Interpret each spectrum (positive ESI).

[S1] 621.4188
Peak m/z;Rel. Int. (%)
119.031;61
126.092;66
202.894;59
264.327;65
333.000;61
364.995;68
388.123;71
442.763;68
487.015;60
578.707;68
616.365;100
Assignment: Ion formula C30H62NaO11+; adduct and structure open. This ion alone may not settle the call. Retention 931 s.

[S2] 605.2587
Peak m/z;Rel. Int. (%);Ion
69.070;9;C5H9+
149.024;100;C8H5O3+
189.055;19;C11H9O3+
193.050;50;C10H9O4+
207.065;21;C11H11O4+
217.086;37;C13H13O3+
255.085;58;C10H16NaO6+
261.112;8;C15H17O4+
293.140;9;
323.147;14;C15H24NaO6+
341.067;28;
353.156;16;
373.166;7;
385.092;17;
391.173;14;C19H28NaO7+
403.175;15;C22H27O7+
427.145;8;
489.173;26;C23H30NaO10+ (C6H12O2 lost)
Assignment: C29H42NaO12+; most likely C29H42O12 as [M+Na]+. No structure assigned. A better scan would help confirm this. Retention 990 s.

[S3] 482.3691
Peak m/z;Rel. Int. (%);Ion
57.033;100;C3H5O+
59.049;36;C3H7O+
69.070;4;
75.044;5;C3H7O2+
81.070;17;C6H9+
97.065;13;C6H9O+
99.080;37;C6H11O+
101.096;5;C6H13O+
115.075;72;C6H11O2+
117.091;17;C6H13O2+
149.024;3;
157.123;81;C9H17O2+
Assignment: C24H52NO8+; most likely C24H48O8 as [M+NH4]+. No structure assigned. Likely class: Organooxygen compounds. Retention 1003 s.
Possible structures for C24H48O8 [M+NH4]+ (probability): C=CCOCC(C)OCC(C)OCC(C)OCC(C)OCC(C)OCC(C)OCC(C)O (in silico): 0.22 | other: 0.78

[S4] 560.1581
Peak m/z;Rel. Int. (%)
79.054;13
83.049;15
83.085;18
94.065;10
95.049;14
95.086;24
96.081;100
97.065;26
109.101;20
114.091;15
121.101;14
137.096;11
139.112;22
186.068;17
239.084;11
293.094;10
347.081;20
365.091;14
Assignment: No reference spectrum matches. Formula: undetermined. Small ions: 139.112 C9H15O+, 137.096 C9H13O+, 121.101 C9H13+, 114.091 C6H12NO+, 109.101 C8H13+, 97.065 C6H9O+, 96.081 C6H10N+, 95.086 C7H11+, 95.049 C6H7O+, 94.065 C6H8N+, 83.085 C6H11+, 83.049 C5H7O+, 79.054 C6H7+. Retention 939 s.

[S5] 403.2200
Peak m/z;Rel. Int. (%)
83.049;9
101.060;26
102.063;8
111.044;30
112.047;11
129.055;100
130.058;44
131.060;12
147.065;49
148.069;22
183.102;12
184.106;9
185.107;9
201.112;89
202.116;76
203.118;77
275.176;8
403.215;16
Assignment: Probably not a sample metabolite as such: magnesium adduct ion, MgC16H35N4O4S+. Retention 996 s.

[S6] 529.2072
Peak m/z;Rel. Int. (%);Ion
69.070;5;C5H9+
133.029;3;
149.024;100;C8H5O3+
189.055;21;C11H9O3+
193.050;29;C10H9O4+
199.076;3;
217.086;26;C13H13O3+
255.087;7;C12H15O6+
261.113;5;C15H17O4+
341.066;24;C18H13O7+ (C10H20O3 lost)
359.077;4;C18H15O8+ (C10H18O2 lost)
385.091;6;C20H17O8+ (C8H16O2 lost)
427.138;5;C23H23O8+ (C5H10O2 lost)
Assignment: Tentative composition C28H33O10+. Retention 947 s.

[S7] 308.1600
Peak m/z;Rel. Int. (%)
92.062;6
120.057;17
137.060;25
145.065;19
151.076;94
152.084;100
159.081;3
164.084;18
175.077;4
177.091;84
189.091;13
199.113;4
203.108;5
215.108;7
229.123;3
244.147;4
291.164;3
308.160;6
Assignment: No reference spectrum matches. Tentative formulas, best first: C15H22N3O4+ (82% of fragment height). Small ions: 151.076 C9H11O2+. Retention 928 s.

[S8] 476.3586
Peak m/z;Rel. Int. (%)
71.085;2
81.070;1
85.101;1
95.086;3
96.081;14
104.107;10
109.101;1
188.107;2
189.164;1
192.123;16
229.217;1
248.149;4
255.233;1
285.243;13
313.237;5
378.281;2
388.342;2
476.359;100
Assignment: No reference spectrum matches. Tentative formulas, best first: C25H50NO7+ (91% of fragment height). Assuming C25H50NO7+: fragment formulas: 388.342 C22H46NO4+, 313.237 C18H33O4+, 285.243 C17H33O3+, 248.149 C11H22NO5+, 192.123 C8H18NO4+, 189.164 C14H21+, 188.107 C12H14NO+, 109.101 C8H13+, 95.086 C7H11+, 85.101 C6H13+, 81.070 C6H9+, 71.085 C5H11+. Retention 961 s.

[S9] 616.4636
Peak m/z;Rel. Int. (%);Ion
57.033;5;C3H5O+
59.049;100;C3H7O+
77.942;4;
89.060;6;C4H9O2+ (piece *COC(C)CO)
93.919;3;
97.065;4;C6H9O+
99.080;6;C6H11O+
115.076;10;C6H11O2+
117.091;70;C6H13O2+
131.071;5;C6H11O3+
144.102;5;
175.133;9;C9H19O3+
479.669;3;
482.364;11;
500.384;10;
518.398;4;
541.436;4;
542.441;5;
Assignment: Likely PPG (10), CC(O)COC(C)COC(C)COC(C)COC(C)COC(C)COC(C)COC(C)COC(C)COC(C)CO (C30H62O11, [M+NH4]+). Likely class: Organooxygen compounds. Retention 922 s.
Possible structures for C30H62O11 [M+NH4]+ (probability): PPG (10), CC(O)COC(C)COC(C)COC(C)COC(C)COC(C)COC(C)COC(C)COC(C)COC(C)CO: 0.77 | CC(O)COC(C)COC(C)COC(C)COC(C)COCC(C)OCC(C)OCC(C)OCC(C)OCC(C)O: 0.06 | other: 0.17

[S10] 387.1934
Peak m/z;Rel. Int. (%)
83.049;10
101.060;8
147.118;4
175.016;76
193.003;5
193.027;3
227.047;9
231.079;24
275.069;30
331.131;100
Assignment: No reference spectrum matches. Tentative formulas, best first: C24H28NaO3+ (83% of fragment height). Precursor loses C4H8 to 331.131. Small ions: 101.060 C5H9O2+, 83.049 C5H7O+. Retention 968 s.

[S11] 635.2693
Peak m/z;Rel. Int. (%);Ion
149.024;100;C8H5O3+
189.055;33;C11H9O3+
193.050;39;C10H9O4+
207.065;23;C11H11O4+
233.081;6;C13H13O4+
247.098;3;
255.087;12;C12H15O6+
295.118;27;C15H19O6+
309.133;5;C16H21O6+
323.150;17;C17H23O6+
341.067;25;C18H13O7+
385.092;8;C20H17O8+
443.136;5;
Assignment: C32H43O13+; most likely C32H42O13 as [M+H]+. No structure assigned. This ion alone may not settle the call. Retention 966 s.

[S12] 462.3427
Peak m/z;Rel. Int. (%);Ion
86.096;3;
104.107;100;C5H14NO+
105.110;3;
132.102;28;C6H14NO2+
462.344;37;C24H48NO7+ (precursor)
Assignment: [M+H]+ of C24H47NO7; a weak lead is LDGCC 14:0, CCCCCCCCCCCCCC(=O)OCC(O)COC(OCC[N+](C)(C)C)C(=O)[O-] or something close to it. Retention 971 s.
Possible structures for C24H47NO7 [M+H]+ (probability): LDGCC 14:0, CCCCCCCCCCCCCC(=O)OCC(O)COC(OCC[N+](C)(C)C)C(=O)[O-]: 0.63 | other: 0.37

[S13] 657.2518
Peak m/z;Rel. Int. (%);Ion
51.902;4;
76.076;4;
86.024;4;
149.024;24;C8H5O3+
150.023;4;
193.050;21;C10H9O4+
277.068;42;C12H14NaO6+
301.917;4;
305.100;61;C14H18NaO6+
339.066;4;
341.069;5;C9H18NaO12+
347.853;4;
364.341;4;
375.142;67;C18H24NaO7+
403.173;60;C20H28NaO7+
425.094;14;
541.103;13;
541.187;100;C23H34NaO13+ (C9H8 lost)
Assignment: C32H42NaO13+; most likely C32H42O13 as [M+Na]+. No structure assigned. Retention 967 s.

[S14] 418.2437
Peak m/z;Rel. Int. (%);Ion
51.073;5;
56.030;6;
59.022;5;
111.044;6;C6H7O2+
129.055;27;C6H9O3+
147.065;14;C6H11O4+
169.959;5;
170.958;5;
201.112;100;C10H17O4+
269.319;5;
273.170;19;C14H25O5+ (C6H11NO3 lost)
284.976;6;
290.040;6;
299.789;6;
302.358;6;
326.759;5;
371.060;7;
401.217;32;C20H33O8+ (NH3 lost)
Assignment: Ion formula C20H36NO8+; adduct and structure open. A better scan would help confirm this. Retention 994 s.

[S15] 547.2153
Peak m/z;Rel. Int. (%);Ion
95.086;5;C7H11+
137.096;3;
149.023;100;C8H5O3+
156.102;4;
174.900;4;
189.054;13;C11H9O3+
207.065;47;C11H11O4+
231.912;3;
243.210;3;
251.088;4;
269.059;3;
283.138;3;
323.149;12;C17H23O6+
355.088;9;
461.154;9;
Assignment: Tentative composition C28H35O11+. Retention 953 s.

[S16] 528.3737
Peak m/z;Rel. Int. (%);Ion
59.049;4;
73.065;85;C4H9O+
87.044;14;C4H7O2+
145.086;100;C7H13O3+
Assignment: C25H54NO10+; most likely C25H50O10 as [M+NH4]+. No structure assigned. Retention 932 s.

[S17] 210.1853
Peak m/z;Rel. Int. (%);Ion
83.085;12;C6H11+ (C7H13NO lost)
128.107;71;C7H14NO+ (C6H10 lost)
210.186;100;C13H24NO+ (precursor)
Assignment: C13H24NO+; most likely C13H23NO as [M+H]+. No structure assigned. Retention 977 s.
Possible structures for C13H23NO [M+H]+ (probability): N,N-dicyclohexylformamide, O=CN(C1CCCCC1)C1CCCCC1: 0.08 | N-cyclohexylcyclohexanecarboxamide, O=C(NC1CCCCC1)C1CCCCC1: 0.07 | other: 0.85

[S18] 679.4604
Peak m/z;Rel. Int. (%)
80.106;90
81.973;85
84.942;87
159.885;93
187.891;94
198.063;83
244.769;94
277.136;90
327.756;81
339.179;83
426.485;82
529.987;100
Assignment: Ion formula C33H68NaO12+; adduct and structure open. This ion alone may not settle the call. Retention 1002 s.

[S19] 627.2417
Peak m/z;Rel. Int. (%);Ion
81.070;18;C6H9+
91.054;19;C7H7+
95.086;20;C7H11+
109.101;15;C8H13+
119.085;13;C9H11+
121.101;24;C9H13+
131.086;13;C10H11+
133.101;16;C10H13+
135.117;17;C10H15+
145.101;24;C11H13+
149.132;16;C11H17+
159.118;20;C12H15+
161.096;15;C11H13O+
277.069;100;C12H14NaO6+
373.168;19;
375.143;93;
511.170;14;
541.184;28;
Assignment: C31H40NaO12+; most likely C31H40O12 as [M+Na]+. No structure assigned. A better scan would help confirm this. Retention 987 s.

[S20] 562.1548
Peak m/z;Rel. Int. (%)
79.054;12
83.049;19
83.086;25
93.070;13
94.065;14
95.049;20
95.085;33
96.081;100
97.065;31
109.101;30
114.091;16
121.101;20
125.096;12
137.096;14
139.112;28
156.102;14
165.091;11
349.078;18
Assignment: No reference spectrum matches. Tentative formulas, best first: C26H28NO13+ (96% of fragment height). Small ions: 165.091 C10H13O2+, 139.112 C9H15O+, 137.096 C9H13O+, 125.096 C8H13O+, 121.101 C9H13+, 114.091 C6H12NO+, 109.101 C8H13+, 97.065 C6H9O+, 96.081 C6H10N+, 95.085 C7H11+, 95.049 C6H7O+, 94.065 C6H8N+, 93.070 C7H9+, 83.086 C6H11+, 83.049 C5H7O+, 79.054 C6H7+. Retention 951 s.

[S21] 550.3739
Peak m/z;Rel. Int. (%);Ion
67.054;43;C5H7+
73.028;48;C3H5O2+
79.054;66;C6H7+
81.070;45;C6H9+
91.053;68;C7H7+
93.070;85;C7H9+
95.086;75;C7H11+
103.039;54;C4H7O3+
104.107;98;C5H14NO+
105.070;55;C8H9+
107.086;61;C8H11+
117.070;55;C9H9+
119.085;75;C9H11+
121.101;46;C9H13+
131.086;100;C10H11+
133.101;51;C10H13+
145.101;62;C11H13+
469.979;52;
Assignment: Tentative composition C31H52NO7+. A better scan would help confirm this. Retention 993 s.

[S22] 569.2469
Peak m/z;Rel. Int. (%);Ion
86.096;78;C5H12N+
107.049;44;C7H7O+
111.026;23;C6H7S+
141.037;18;C7H9OS+
142.069;30;C7H12NS+
153.066;41;C7H9N2O2+
173.009;42;
185.038;20;
192.139;73;C12H18NO+
194.154;100;C12H20NO+
220.133;48;C13H18NO2+
221.129;23;C12H17N2O2+
226.126;61;C12H20NOS+
253.101;23;
254.121;23;C13H20NO2S+
258.098;78;C12H20NOS2+
292.129;31;C14H18N3O4+
299.125;36;
Assignment: C26H41N4O6S2+; most likely C26H40N4O6S2 as [M+H]+. No structure assigned. Retention 946 s.

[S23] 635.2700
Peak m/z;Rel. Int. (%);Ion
85.927;6;
107.086;7;C8H11+
108.138;6;
149.024;100;C8H5O3+
189.055;33;C11H9O3+
193.050;40;C10H9O4+
207.065;29;C11H11O4+
230.055;7;
255.086;32;C12H15O6+
295.118;37;C15H19O6+
323.152;25;
341.069;16;
345.188;7;
385.095;7;
519.195;9;
563.378;22;
598.788;6;
616.410;6;
Assignment: C32H43O13+; most likely C32H42O13 as [M+H]+. No structure assigned. This ion alone may not settle the call. Retention 922 s.

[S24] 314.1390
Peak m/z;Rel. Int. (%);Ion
268.098;38;C16H14NO3+ (C2H6O lost)
269.101;4;
286.108;100;C16H16NO4+ (C2H4 lost)
287.111;10;
Assignment: Likely Coumarin 314, CCOC(=O)c1cc2cc3c4c(c2oc1=O)CCCN4CCC3 (C18H19NO4, [M+H]+). Likely class: Coumarins and derivatives. Retention 935 s.
Possible structures for C18H19NO4 [M+H]+ (probability): Coumarin 314, CCOC(=O)c1cc2cc3c4c(c2oc1=O)CCCN4CCC3: 0.86 | other: 0.14

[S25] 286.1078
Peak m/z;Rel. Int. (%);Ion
106.059;4;
268.097;37;C16H14NO3+ (H2O lost)
286.108;100;C16H16NO4+ (precursor)
Assignment: Tentatively Coumarin 343, O=C(O)c1cc2cc3c4c(c2oc1=O)CCCN4CCC3 (C16H15NO4, [M+H]+). A better scan would help confirm this. Retention 936 s.
Possible structures for C16H15NO4 [M+H]+ (probability): Coumarin 343, O=C(O)c1cc2cc3c4c(c2oc1=O)CCCN4CCC3: 0.66 | other: 0.34

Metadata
Source given for the study: environmental samples
MS platform: Q Exactive
Preparation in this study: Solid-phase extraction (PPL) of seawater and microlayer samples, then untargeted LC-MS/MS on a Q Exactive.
Setting: seaspray mesocosm
Material: total organic matter
Extract: solid-phase extraction (PPL)
Title: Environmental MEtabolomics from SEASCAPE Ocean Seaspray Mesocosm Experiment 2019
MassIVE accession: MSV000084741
